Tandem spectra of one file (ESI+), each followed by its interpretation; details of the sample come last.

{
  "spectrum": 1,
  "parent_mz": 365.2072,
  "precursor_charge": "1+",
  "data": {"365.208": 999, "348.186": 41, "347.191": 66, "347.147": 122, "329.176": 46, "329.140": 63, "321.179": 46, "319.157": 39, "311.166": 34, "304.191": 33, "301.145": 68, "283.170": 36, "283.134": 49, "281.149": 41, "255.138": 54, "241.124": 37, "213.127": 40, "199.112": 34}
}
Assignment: Tentative composition C19H29N2O5+. Another ion of the same compound would help confirm this. Retention time: 4.8 min.

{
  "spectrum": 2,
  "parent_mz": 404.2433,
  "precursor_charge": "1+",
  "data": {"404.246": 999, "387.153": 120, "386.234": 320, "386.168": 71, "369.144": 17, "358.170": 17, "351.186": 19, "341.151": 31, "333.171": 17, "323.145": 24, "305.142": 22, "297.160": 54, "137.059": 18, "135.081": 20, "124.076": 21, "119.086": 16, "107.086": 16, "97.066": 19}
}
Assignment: Small ions: 135.081 C9H11O+, 124.076 C7H10NO+. Retention time: 4.8 min.

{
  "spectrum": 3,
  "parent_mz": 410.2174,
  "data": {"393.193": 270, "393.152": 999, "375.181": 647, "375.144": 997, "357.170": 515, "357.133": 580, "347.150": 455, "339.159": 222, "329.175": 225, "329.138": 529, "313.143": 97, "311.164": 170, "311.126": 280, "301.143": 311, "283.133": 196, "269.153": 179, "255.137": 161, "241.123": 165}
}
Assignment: C21H32NO7+; most likely C21H28O7 as [M+NH4]+. No structure assigned. Retention time: 4.8 min.

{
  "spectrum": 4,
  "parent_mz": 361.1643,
  "data": {"361.166": [999, "C20H25O6+ (precursor)"], "343.157": 332, "325.180": 66, "325.144": [161, "C20H21O4+ (2 H2O lost)"], "319.165": 47, "315.158": [145, "C19H23O4+ (CH2O2 lost)"], "297.149": [179, "C19H21O3+ (CH2O2 + H2O lost)"], "255.138": [96, "C17H19O2+ (C3H6O4 lost)"], "241.122": [47, "C16H17O2+ (C4H8O4 lost)"], "226.180": 104, "225.127": [41, "C16H17O+ (C4H8O5 lost)"], "183.117": [69, "C14H15+ (C6H10O6 lost)"], "171.116": [73, "C13H15+ (C7H10O6 lost)"], "169.101": [48, "C13H13+ (C7H12O6 lost)"], "161.096": [45, "C11H13O+"], "157.101": [43, "C12H13+"], "143.085": [45, "C11H11+"], "109.065": [86, "C7H9O+"]}
}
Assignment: Ion formula C20H25O6+; adduct and structure open. (p = 0.99). Retention time: 4.8 min.

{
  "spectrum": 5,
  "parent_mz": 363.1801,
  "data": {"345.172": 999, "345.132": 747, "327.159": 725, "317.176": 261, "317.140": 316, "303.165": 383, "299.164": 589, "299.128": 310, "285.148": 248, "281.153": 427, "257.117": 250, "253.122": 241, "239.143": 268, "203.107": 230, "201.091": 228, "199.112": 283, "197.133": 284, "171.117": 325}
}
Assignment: Precursor loses 2 H2O to 327.159, CH2O2 + H2O to 299.164. Small ions: 171.117 C13H15+. Retention time: 4.9 min.

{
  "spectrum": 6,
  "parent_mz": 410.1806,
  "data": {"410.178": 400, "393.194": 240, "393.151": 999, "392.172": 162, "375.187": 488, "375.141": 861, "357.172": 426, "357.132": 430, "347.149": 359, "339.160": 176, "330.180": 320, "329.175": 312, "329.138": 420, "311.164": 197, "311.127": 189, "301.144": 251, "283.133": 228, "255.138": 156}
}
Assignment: Ion formula C20H28NO8+; adduct and structure open. Another ion of the same compound would help confirm this. Retention time: 4.9 min.

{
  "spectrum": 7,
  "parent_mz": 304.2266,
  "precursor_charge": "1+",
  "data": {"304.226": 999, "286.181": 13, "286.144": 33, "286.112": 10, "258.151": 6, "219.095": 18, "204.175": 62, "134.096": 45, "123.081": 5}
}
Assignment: Small ions: 134.096 C9H12N+, 123.081 C8H11O+. Retention time: 4.9 min.

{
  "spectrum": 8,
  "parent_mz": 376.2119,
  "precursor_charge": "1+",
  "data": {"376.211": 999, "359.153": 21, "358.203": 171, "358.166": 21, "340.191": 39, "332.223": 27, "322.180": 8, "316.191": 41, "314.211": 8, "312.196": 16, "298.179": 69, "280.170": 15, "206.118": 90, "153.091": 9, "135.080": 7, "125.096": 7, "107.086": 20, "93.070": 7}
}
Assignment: Ion formula C21H30NO5+; adduct and structure open. Retention time: 5.0 min.

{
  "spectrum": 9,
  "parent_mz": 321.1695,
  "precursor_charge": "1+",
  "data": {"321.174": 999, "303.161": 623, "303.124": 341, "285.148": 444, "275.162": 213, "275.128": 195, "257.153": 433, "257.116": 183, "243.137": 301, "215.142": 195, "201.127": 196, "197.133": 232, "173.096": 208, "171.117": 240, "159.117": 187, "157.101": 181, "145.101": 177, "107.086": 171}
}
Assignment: Precursor loses 2 H2O to 285.148, C2H6O to 275.128, CH2O2 + H2O to 257.153, C6H10O5 to 159.117. Small ions: 171.117 C13H15+, 159.117 C12H15+, 157.101 C12H13+, 145.101 C11H13+, 107.086 C8H11+. Retention time: 5.0 min.

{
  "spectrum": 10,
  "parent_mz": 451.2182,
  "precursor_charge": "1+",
  "data": {"434.192": [999, "C21H28N3O7+ (NH3 lost)"], "416.177": 23, "390.202": [93, "C20H28N3O5+ (CH3NO2 lost)"], "372.192": [207, "C20H26N3O4+ (CH5NO3 lost)"], "363.192": [307, "C19H27N2O5+ (C2H4N2O2 lost)"], "345.181": [424, "C19H25N2O4+ (C2H6N2O3 lost)"], "256.144": [58, "C15H18N3O+ (C6H13NO6 lost)"], "241.134": 36, "229.134": [272, "C14H17N2O+"], "107.086": 20}
}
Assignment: Tentative composition C21H31N4O7+. (p = 0.55). Retention time: 5.1 min.

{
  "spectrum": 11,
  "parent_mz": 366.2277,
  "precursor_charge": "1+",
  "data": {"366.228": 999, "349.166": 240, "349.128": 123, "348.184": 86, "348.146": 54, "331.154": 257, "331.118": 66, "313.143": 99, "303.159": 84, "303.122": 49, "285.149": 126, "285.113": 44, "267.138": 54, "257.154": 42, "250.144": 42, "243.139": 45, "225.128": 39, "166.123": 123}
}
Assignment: Small ions: 166.123 C10H16NO+. Retention time: 5.1 min.

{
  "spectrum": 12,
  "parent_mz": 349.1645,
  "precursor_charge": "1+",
  "data": {"349.166": [999, "C19H25O6+ (precursor)"], "331.155": 639, "313.179": 155, "313.143": [353, "C19H21O4+ (2 H2O lost)"], "303.160": [219, "C18H23O4+ (CH2O2 lost)"], "285.148": [351, "C18H21O3+ (CH2O2 + H2O lost)"], "267.138": [236, "C18H19O2+ (CH6O4 lost)"], "257.154": [172, "C17H21O2+ (C2H4O4 lost)"], "256.133": 174, "243.138": [167, "C16H19O2+ (C3H6O4 lost)"], "239.143": [153, "C17H19O+ (C2H6O5 lost)"], "225.127": [169, "C16H17O+ (C3H8O5 lost)"], "183.117": [193, "C14H15+ (C5H10O6 lost)"], "173.096": [145, "C12H13O+ (C7H12O5 lost)"], "159.117": [150, "C12H15+ (C7H10O6 lost)"], "157.101": [157, "C12H13+ (C7H12O6 lost)"], "135.080": [144, "C9H11O+"], "133.101": [156, "C10H13+"]}
}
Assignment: C19H25O6+; most likely C19H24O6 as [M+H]+. No structure assigned. (p = 0.84). Retention time: 5.1 min.

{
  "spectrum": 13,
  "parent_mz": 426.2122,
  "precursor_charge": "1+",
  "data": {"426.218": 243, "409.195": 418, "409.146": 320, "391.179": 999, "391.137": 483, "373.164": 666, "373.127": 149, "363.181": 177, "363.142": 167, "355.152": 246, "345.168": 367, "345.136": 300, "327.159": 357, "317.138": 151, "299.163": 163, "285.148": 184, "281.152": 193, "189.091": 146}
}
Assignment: C21H32NO8+; most likely C21H28O8 as [M+NH4]+. No structure assigned. Retention time: 5.1 min.

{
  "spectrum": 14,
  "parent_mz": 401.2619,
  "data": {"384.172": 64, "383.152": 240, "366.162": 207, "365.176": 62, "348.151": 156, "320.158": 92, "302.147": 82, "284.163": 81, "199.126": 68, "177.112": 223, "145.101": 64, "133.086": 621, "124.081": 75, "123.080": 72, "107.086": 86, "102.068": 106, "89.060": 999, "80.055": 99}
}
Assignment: Small ions: 145.101 C11H13+, 133.086 C6H13O3+, 107.086 C8H11+, 89.060 C4H9O2+. Possible markers: 133.086 (polyethylene glycol unit), 89.060 (polyethylene glycol unit). Retention time: 5.1 min.

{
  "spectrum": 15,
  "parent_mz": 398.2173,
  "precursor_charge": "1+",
  "data": {"381.199": 260, "381.152": 758, "363.181": [719, "C20H27O6+ (H2O + NH3 lost)"], "363.143": 999, "345.170": [552, "C20H25O5+ (2 H2O + NH3 lost)"], "345.132": 422, "335.149": [403, "C18H23O6+ (C2H9NO lost)"], "327.159": [305, "C20H23O4+ (H9NO3 lost)"], "317.175": [285, "C19H25O4+ (CH7NO3 lost)"], "317.138": [519, "C18H21O5+ (C2H11NO2 lost)"], "303.121": 151, "299.164": [354, "C19H23O3+ (CH9NO4 lost)"], "299.128": [253, "C18H19O4+ (C2H13NO3 lost)"], "289.142": 204, "271.133": [199, "C17H19O3+ (C3H13NO4 lost)"], "257.153": [176, "C17H21O2+ (C3H11NO5 lost)"], "157.086": [248, "C8H13O3+"], "125.060": [202, "C7H9O2+"]}
}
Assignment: C20H32NO7+; most likely C20H28O7 as [M+NH4]+. No structure assigned. (p = 0.93). Retention time: 5.1 min.

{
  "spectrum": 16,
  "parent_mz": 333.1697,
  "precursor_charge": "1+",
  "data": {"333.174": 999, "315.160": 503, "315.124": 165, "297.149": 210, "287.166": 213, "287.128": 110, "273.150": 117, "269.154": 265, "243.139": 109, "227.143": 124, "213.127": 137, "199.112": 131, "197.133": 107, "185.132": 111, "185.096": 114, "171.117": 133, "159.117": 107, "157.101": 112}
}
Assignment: Precursor loses H2O to 315.160, 2 H2O to 297.149, CH2O2 + H2O to 269.154, C6H10O5 to 171.117. Small ions: 171.117 C13H15+, 159.117 C12H15+, 157.101 C12H13+. Retention time: 5.1 min.

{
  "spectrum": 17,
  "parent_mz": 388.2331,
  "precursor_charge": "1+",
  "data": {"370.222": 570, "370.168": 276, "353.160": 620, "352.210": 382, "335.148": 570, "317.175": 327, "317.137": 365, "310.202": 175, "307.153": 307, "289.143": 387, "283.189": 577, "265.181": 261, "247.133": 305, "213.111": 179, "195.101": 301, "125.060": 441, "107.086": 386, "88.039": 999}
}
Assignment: Precursor loses H2O to 370.222. Small ions: 125.060 C7H9O2+, 107.086 C8H11+, 88.039 C3H6NO2+. Retention time: 5.2 min.

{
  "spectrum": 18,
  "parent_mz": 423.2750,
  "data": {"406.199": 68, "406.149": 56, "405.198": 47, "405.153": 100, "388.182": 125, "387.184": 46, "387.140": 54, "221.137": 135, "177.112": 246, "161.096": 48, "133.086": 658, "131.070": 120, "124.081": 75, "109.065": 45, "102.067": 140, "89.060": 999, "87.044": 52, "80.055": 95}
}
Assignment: Small ions: 133.086 C6H13O3+, 131.070 C6H11O3+, 89.060 C4H9O2+, 87.044 C4H7O2+. Possible markers: 133.086 (polyethylene glycol unit), 89.060 (polyethylene glycol unit). Formula candidates: C24H39O6+ 0.17. Retention time: 5.2 min.

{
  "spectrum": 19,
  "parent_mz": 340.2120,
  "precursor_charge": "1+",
  "data": {"323.186": [764, "C18H27O5+ (NH3 lost)"], "323.149": 975, "305.175": [892, "C18H25O4+ (H2O + NH3 lost)"], "305.138": 999, "287.164": [416, "C18H23O3+ (2 H2O + NH3 lost)"], "287.128": 306, "277.180": [518, "C17H25O3+ (CH5NO2 lost)"], "277.144": [399, "C16H21O4+ (C2H9NO lost)"], "276.727": 399, "259.169": [381, "C17H23O2+ (CH7NO3 lost)"], "259.133": [397, "C16H19O3+ (C2H11NO2 lost)"], "245.117": [153, "C15H17O3+ (C3H13NO2 lost)"], "241.123": [192, "C16H17O2+ (C2H13NO3 lost)"], "231.138": [239, "C15H19O2+ (C3H11NO3 lost)"], "171.117": [171, "C13H15+ (C5H15NO5 lost)"], "159.116": [163, "C12H15+ (C6H15NO5 lost)"], "114.091": 505, "100.112": 160}
}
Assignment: Ion formula C18H30NO5+; adduct and structure open. (p = 0.99). Retention time: 5.3 min.

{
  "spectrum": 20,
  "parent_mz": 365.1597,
  "data": {"365.158": [999, "C19H25O7+ (precursor)"], "348.148": 248, "347.186": 604, "347.148": [700, "C19H23O6+ (H2O lost)"], "329.175": 528, "329.138": [348, "C19H21O5+ (2 H2O lost)"], "319.154": [393, "C18H23O5+ (CH2O2 lost)"], "311.164": 284, "301.179": 259, "301.143": [512, "C18H21O4+ (CH2O2 + H2O lost)"], "283.169": 261, "283.133": [313, "C18H19O3+ (CH6O4 lost)"], "255.138": [261, "C17H19O2+ (C2H6O5 lost)"], "241.123": [317, "C16H17O2+ (C3H8O5 lost)"], "213.127": [245, "C15H17O+ (C4H8O6 lost)"], "201.127": [244, "C14H17O+ (C5H8O6 lost)"], "171.117": [296, "C13H15+ (C6H10O7 lost)"], "157.101": [275, "C12H13+"]}
}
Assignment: C19H25O7+; most likely C19H24O7 as [M+H]+. No structure assigned. (p = 0.82). Retention time: 5.3 min.

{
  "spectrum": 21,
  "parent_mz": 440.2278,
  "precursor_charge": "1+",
  "data": {"440.229": [999, "C22H34NO8+ (precursor)"], "423.210": 131, "423.159": 442, "405.191": [539, "C22H29O7+ (H2O + NH3 lost)"], "405.145": 552, "387.182": 449, "387.137": 437, "377.159": [218, "C20H25O7+ (C2H9NO lost)"], "369.170": [266, "C22H25O5+ (H9NO3 lost)"], "359.180": 281, "359.147": 355, "341.174": [242, "C21H25O4+ (CH9NO4 lost)"], "341.137": [201, "C20H21O5+ (C2H13NO3 lost)"], "313.143": [162, "C19H21O4+ (C3H13NO4 lost)"], "295.167": 152, "224.128": [458, "C12H18NO3+"], "206.117": [185, "C12H16NO2+"], "194.118": [204, "C11H16NO2+"]}
}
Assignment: Tentative composition C22H34NO8+. (p = 0.84). Retention time: 5.3 min.

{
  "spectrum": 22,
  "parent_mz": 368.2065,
  "data": {"351.181": [553, "C19H27O6+ (NH3 lost)"], "351.143": 999, "333.170": [790, "C19H25O5+ (H2O + NH3 lost)"], "333.132": 702, "315.159": [547, "C19H23O4+ (2 H2O + NH3 lost)"], "315.122": 326, "305.174": [208, "C18H25O4+ (CH5NO2 lost)"], "305.138": [464, "C17H21O5+ (C2H9NO lost)"], "297.147": [176, "C19H21O3+ (H9NO3 lost)"], "287.164": [315, "C18H23O3+ (CH7NO3 lost)"], "287.128": [391, "C17H19O4+ (C2H11NO2 lost)"], "273.148": [146, "C17H21O3+ (C2H9NO3 lost)"], "269.154": [248, "C18H21O2+ (CH9NO4 lost)"], "269.117": [142, "C17H17O3+ (C2H13NO3 lost)"], "259.133": [166, "C16H19O3+ (C3H11NO3 lost)"], "243.137": [142, "C16H19O2+ (C3H11NO4 lost)"], "189.126": 166, "173.096": [143, "C12H13O+ (C7H17NO5 lost)"]}
}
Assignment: C19H30NO6+; most likely C19H26O6 as [M+NH4]+. No structure assigned. (p = 0.95). Retention time: 5.3 min.

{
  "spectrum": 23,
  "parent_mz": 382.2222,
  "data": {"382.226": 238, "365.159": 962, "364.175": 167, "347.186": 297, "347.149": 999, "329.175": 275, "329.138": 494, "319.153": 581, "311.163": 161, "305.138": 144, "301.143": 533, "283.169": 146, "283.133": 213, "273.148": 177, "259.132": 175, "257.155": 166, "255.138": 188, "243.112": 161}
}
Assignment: C20H32NO6+; most likely C20H28O6 as [M+NH4]+. No structure assigned. Retention time: 5.3 min.

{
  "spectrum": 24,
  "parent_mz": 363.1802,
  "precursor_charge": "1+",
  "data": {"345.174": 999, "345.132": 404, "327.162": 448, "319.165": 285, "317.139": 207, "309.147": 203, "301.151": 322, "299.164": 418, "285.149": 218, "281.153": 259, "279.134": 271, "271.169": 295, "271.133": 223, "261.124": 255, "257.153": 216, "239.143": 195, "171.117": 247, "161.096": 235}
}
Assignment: Precursor loses C2H6O to 317.139, 3 H2O to 309.147, CH2O2 + H2O to 299.164. Small ions: 171.117 C13H15+. Retention time: 5.4 min.

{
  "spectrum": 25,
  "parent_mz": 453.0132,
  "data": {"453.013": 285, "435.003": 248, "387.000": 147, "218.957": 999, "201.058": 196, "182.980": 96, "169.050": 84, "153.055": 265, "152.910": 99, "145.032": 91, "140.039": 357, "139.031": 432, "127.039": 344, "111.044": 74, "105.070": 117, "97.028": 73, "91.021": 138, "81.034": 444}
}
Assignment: Precursor loses H2O to 435.003. Small ions: 153.055 C8H9O3+, 127.039 C6H7O3+, 111.044 C6H7O2+, 105.070 C8H9+, 97.028 C5H5O2+, 81.034 C5H5O+. Retention time: 5.4 min.

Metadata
Source given for the study: environmental samples
Acquired on: Q Exactive
This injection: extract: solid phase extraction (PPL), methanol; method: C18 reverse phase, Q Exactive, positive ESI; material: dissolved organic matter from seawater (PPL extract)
Study: Lab ETNP 2017 and 2018
